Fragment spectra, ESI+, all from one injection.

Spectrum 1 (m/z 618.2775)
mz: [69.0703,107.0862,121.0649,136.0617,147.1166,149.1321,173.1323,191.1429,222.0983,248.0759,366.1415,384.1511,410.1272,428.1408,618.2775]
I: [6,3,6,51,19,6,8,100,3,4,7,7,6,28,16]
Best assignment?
Tentative composition C28H44NO14+. A better scan would help confirm this. It comes off at 4.8 min.
Peak formulas, by exact mass: 69.0703 = C5H9+; 121.0649 = C8H9O+; 147.1166 = C11H15+; 149.1321 = C11H17+; 173.1323 = C13H17+; 191.1429 = C13H19O+; 366.1415 = C14H24NO10+; 384.1511 = C14H26NO11+; 428.1408 = C15H26NO13+; 618.2775 = precursor

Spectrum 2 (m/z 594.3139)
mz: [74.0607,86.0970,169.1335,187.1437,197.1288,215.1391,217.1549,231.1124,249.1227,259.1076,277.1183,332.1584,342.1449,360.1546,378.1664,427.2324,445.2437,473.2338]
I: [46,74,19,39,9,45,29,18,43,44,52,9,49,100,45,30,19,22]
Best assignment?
The ion is C27H48NO13+. A better scan would help confirm this. Much of the strong signal is not assigned to this ion. It comes off at 4.7 min.

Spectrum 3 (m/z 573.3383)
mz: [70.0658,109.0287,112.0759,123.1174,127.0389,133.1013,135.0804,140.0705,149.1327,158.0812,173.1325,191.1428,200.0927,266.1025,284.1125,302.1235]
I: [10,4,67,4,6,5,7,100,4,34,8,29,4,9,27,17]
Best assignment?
Tentative composition C28H49N2O10+. It comes off at 4.8 min.
Peak formulas, by exact mass: 70.0658 = C4H8N+; 109.0287 = C6H5O2+; 112.0759 = C6H10NO+; 127.0389 = C6H7O3+; 133.1013 = C10H13+; 135.0804 = C9H11O+; 140.0705 = C7H10NO2+; 158.0812 = C7H12NO3+; 173.1325 = C13H17+; 191.1428 = C13H19O+; 266.1025 = C13H16NO5+; 284.1125 = C13H18NO6+; 302.1235 = C13H20NO7+

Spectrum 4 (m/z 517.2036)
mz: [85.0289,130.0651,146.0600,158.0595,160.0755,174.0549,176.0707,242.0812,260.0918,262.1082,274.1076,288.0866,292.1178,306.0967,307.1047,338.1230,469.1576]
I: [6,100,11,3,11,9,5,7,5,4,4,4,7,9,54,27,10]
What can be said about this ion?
Tentatively O=C(O)Cc1cn(C2OC(CO)C(O)C(O)C2OC2OC(CO)C(O)C(O)C2O)c2ccccc12 or a related isomer (C22H29NO12, [M+NH4]+). It comes off at 4.7 min.
Peak formulas, by exact mass: 85.0289 = C4H5O2+; 130.0651 = C9H8N+; 146.0600 = C9H8NO+; 160.0755 = C10H10NO+; 174.0549 = C10H8NO2+; 176.0707 = C10H10NO2+; 242.0812 = C14H12NO3+; 260.0918 = C14H14NO4+; 262.1082 = C14H16NO4+; 274.1076 = C15H16NO4+; 292.1178 = C15H18NO5+; 306.0967 = C15H16NO6+; 307.1047 = C15H17NO6+•; 338.1230 = C16H20NO7+; 469.1576 = C21H27NO11+•

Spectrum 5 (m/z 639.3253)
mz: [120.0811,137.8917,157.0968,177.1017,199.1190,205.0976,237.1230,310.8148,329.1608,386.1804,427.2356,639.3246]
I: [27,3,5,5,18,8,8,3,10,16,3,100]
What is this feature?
Small ions: 120.0811 C8H10N+. Often a marker: 120.0811 (phenylalanine immonium); isomers are possible. Ranked ion formulas (unconfirmed): C33H48N2NaO9+ (score 0.10, explains 89%). It comes off at 4.7 min.

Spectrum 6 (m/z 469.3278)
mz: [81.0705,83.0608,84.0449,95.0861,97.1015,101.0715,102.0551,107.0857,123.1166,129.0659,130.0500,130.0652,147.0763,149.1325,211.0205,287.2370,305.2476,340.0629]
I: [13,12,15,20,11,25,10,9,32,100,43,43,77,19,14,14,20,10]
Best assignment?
C25H45N2O6+; most likely C25H44N2O6 as [M+H]+. No structure assigned. It comes off at 4.8 min.
Peak formulas, by exact mass: 81.0705 = C6H9+; 83.0608 = C4H7N2+; 84.0449 = C4H6NO+; 95.0861 = C7H11+; 97.1015 = C7H13+; 101.0715 = C4H9N2O+; 102.0551 = C4H8NO2+; 107.0857 = C8H11+; 123.1166 = C9H15+; 129.0659 = C5H9N2O2+; 130.0500 = C5H8NO3+; 130.0652 = C9H8N+; 147.0763 = C5H11N2O3+; 149.1325 = C11H17+; 287.2370 = C20H31O+; 305.2476 = C20H33O2+

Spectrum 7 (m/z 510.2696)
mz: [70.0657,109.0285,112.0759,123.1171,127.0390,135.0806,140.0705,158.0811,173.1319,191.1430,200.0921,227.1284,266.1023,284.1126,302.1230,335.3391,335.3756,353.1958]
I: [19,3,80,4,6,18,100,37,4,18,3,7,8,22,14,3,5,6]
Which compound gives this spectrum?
The ion is C26H40NO9+. A better scan would help confirm this. It comes off at 4.7 min.
Peak formulas, by exact mass: 127.0390 = C6H7O3+; 135.0806 = C9H11O+; 158.0811 = C7H12NO3+; 173.1319 = C13H17+; 191.1430 = C13H19O+; 227.1284 = C12H19O4+; 266.1023 = C13H16NO5+; 284.1126 = C13H18NO6+; 302.1230 = C13H20NO7+; 353.1958 = C19H29O6+

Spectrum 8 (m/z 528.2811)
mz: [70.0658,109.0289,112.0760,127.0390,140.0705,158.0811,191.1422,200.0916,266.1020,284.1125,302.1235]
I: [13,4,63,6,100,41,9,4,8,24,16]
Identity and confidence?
Tentative composition C26H42NO10+. It comes off at 4.7 min.
Peak formulas, by exact mass: 70.0658 = C4H8N+; 109.0289 = C6H5O2+; 112.0760 = C6H10NO+; 127.0390 = C6H7O3+; 140.0705 = C7H10NO2+; 158.0811 = C7H12NO3+; 266.1020 = C13H16NO5+; 284.1125 = C13H18NO6+; 302.1235 = C13H20NO7+

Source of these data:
Sample origin: Brassica oleracea
Acquired on: Orbitrap Fusion
Run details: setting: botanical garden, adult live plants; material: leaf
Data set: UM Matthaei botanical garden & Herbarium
